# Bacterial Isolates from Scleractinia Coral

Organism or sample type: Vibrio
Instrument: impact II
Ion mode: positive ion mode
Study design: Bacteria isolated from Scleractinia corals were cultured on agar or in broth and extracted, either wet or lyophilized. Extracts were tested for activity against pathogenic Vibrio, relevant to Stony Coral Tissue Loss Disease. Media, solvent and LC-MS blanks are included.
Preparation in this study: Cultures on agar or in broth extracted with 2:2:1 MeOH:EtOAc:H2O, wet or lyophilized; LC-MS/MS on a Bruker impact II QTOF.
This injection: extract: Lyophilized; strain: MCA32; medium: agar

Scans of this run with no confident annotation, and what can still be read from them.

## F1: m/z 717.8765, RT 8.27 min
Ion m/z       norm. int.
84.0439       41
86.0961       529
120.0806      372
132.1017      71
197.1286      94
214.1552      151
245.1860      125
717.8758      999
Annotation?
By mass alone: 120.0806 C8H10N+, 86.0961 C5H12N+, 84.0439 C4H6NO+.

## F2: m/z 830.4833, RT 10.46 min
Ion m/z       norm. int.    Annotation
86.0597       266           C4H8NO+
114.0549      196           C5H8NO2+
128.0706      251           C6H10NO2+
131.0813      498           C5H11N2O2+
145.0974      203           C6H13N2O2+
173.0923      92            C7H13N2O3+
191.1026      239           C7H15N2O4+
232.1291      107
260.1243      238
278.1348      443
339.2642      748           C19H35N2O3+
432.2090      80
450.2190      232
830.4850      999           C38H68N7O13+ (precursor)
Annotation?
[M+H]+ of C38H67N7O13; probably Amphibactin S, CCCCCCC=CCCCCCC(=O)NC(CCCN(O)C(C)=O)C(=O)NC(CCCN(O)C(C)=O)C(=O)NC(CO)C(=O)NC(CCCN(O)C(C)=O)C(=O)O or a near isomer. Likely class: Carboxylic acids and derivatives. Confidence 0.78.
Possible structures for C38H67N7O13 [M+H]+ (probability): 0.78 Amphibactin S, CCCCCCC=CCCCCCC(=O)NC(CCCN(O)C(C)=O)C(=O)NC(CCCN(O)C(C)=O)C(=O)NC(CO)C(=O)NC(CCCN(O)C(C)=O)C(=O)O; 0.22 other

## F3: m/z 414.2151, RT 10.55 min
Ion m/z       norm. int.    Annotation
70.0641       78            C4H8N+
86.0598       999           C4H8NO+
95.0854       93            C7H11+
109.1014      92            C8H13+
114.0549      489           C5H8NO2+
131.0816      776           C5H11N2O2+
145.0972      148           C6H13N2O2+
191.1031      253
218.1139      78
271.2276      222           C16H31O3+
278.1365      183
339.2646      632
394.7408      84
414.2149      163           C21H33KN3O3+ (precursor)
What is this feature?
[M+K]+ of C21H33N3O3; best candidate, uncertain: CC(C)(C)C(=O)Nc1cc(NC(=O)C(C)(C)C)cc(NC(=O)C(C)(C)C)c1. This ion alone may not settle the call. Confidence 0.58.

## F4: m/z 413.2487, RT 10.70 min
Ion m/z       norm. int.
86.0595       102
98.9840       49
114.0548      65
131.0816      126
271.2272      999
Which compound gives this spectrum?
A weak lead: LPE 13:0, C18H38NO7P, [M+H]+. The selected precursor is its M+1 isotope peak. Confidence 0.68.

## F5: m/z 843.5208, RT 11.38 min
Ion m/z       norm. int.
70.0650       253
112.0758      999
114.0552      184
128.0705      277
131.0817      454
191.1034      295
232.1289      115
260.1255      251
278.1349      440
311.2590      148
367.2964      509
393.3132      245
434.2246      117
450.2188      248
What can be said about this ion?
By mass alone: 114.0552 C5H8NO2+, 70.0650 C4H8N+.

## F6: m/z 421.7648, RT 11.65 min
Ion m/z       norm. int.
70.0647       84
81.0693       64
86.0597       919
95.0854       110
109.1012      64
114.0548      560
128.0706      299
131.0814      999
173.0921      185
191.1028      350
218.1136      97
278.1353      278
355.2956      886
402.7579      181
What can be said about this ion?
By mass alone: 131.0814 C5H11N2O2+, 114.0548 C5H8NO2+, 109.1012 C8H13+, 95.0854 C7H11+, 86.0597 C4H8NO+, 81.0693 C6H9+, 70.0647 C4H8N+.

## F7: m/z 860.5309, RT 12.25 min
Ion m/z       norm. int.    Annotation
86.0597       259           C4H8NO+
114.0545      184           C5H8NO2+
128.0703      252           C6H10NO2+
131.0812      439           C5H11N2O2+
145.0972      205           C6H13N2O2+
173.0919      75            C7H13N2O3+
191.1026      241           C7H15N2O4+
232.1296      122
260.1239      281
278.1349      470
369.3111      758           C21H41N2O3+
432.2091      98
450.2194      278
860.5316      999           C40H74N7O13+ (precursor)
Annotation?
C40H74N7O13+; most likely C40H73N7O13 as [M+H]+. No structure assigned. Confidence 0.85.
Possible structures for C40H73N7O13 [M+H]+ (probability): 0.20 CCCCCCCCCCCCCCCC(=O)NC(CCCN(O)C(C)=O)C(=O)NC(CCCN(O)C(C)=O)C(=O)NC(CO)C(=O)NC(CCCN(O)C(C)=O)C(=O)O (in silico); 0.80 other

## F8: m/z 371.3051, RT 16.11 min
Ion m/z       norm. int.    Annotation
144.0806      999           C10H10N+
161.1073      107           C10H13N2+
371.3049      144           C24H39N2O+ (precursor)
What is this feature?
[M+H]+ of C24H38N2O; probably tryptamine-C14:0, CCCCCCCCCCCCCC(=O)NCCc1c[nH]c2ccccc12 or a near isomer. Confidence 0.87.
Possible structures for C24H38N2O [M+H]+ (probability): 0.47 tryptamine-C14:0, CCCCCCCCCCCCCC(=O)NCCc1c[nH]c2ccccc12; 0.53 other
